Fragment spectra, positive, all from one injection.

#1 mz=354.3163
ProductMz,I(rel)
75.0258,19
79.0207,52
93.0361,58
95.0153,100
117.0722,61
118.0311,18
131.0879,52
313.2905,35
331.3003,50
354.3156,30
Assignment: No confident match or formula. Retention 692 s.

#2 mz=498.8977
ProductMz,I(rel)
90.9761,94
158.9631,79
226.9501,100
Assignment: Reads as salt cluster ion (C7H3O10F6Na6+). Retention 692 s.

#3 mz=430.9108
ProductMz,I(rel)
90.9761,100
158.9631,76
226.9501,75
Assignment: Reads as salt cluster ion (C6H6O12Na7+). Retention 695 s.

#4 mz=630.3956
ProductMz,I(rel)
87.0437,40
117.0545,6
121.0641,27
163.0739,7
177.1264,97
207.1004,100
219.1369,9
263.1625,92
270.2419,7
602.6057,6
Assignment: Best ion formula, uncertain: C36H56NO8+. Retention 701 s.
Annotated peaks: 270.2419: C16H32NO2+ | 263.1625: C16H23O3+ | 219.1369: C14H19O2+ | 207.1004: C12H15O3+ | 177.1264: C12H17O+ | 163.0739: C10H11O2+ | 121.0641: C8H9O+ | 117.0545: C5H9O3+ | 87.0437: C4H7O2+

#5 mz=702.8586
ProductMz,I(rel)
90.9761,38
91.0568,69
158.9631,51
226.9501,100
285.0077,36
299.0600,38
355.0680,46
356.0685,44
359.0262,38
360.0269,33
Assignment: Likely siloxane background ion. Retention 709 s.

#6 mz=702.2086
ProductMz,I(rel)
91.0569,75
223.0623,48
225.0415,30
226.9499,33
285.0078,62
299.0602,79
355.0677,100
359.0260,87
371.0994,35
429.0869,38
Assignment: Likely siloxane background ion. Retention 710 s.

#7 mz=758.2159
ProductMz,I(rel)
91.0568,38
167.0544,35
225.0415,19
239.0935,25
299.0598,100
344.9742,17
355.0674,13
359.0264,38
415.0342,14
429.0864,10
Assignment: Likely siloxane background ion. Retention 711 s.

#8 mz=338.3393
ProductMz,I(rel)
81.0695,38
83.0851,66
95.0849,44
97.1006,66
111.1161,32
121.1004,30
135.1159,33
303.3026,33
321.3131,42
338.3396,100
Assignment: C22H44NO+; most likely C22H43NO as [M+H]+. No structure assigned. Retention 711 s.
Annotated peaks: 338.3396: C22H44NO+ precursor | 321.3131: C22H41O+ (NH3 lost) | 303.3026: C22H39+ (H2O + NH3 lost) | 135.1159: C10H15+ | 121.1004: C9H13+ | 111.1161: C8H15+ | 97.1006: C7H13+ | 95.0849: C7H11+ | 83.0851: C6H11+ | 81.0695: C6H9+

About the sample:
Source given for the study: environmental samples
Mass spectrometer: Q Exactive
Study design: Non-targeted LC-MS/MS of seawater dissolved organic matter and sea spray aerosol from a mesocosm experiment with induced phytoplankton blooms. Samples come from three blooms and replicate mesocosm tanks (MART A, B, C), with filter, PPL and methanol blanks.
This injection: bloom: 3; material: seawater dissolved organic matter; extract: PPL solid-phase extraction; setting: BEAST 2018 mesocosm experiment
Data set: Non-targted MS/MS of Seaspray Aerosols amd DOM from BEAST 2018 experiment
